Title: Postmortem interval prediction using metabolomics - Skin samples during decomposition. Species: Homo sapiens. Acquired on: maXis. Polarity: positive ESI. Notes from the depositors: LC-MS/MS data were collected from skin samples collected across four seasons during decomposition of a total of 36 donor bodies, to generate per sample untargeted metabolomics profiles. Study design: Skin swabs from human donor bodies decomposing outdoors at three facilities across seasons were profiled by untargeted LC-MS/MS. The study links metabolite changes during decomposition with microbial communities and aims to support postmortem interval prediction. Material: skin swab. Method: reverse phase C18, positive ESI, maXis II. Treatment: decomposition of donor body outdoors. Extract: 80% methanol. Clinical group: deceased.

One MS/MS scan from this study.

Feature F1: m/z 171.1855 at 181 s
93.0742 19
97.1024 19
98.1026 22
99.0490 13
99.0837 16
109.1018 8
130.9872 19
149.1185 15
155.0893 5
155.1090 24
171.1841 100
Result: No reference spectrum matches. No formula scored well. Low-mass fragments fit 97.1024 C7H13+.
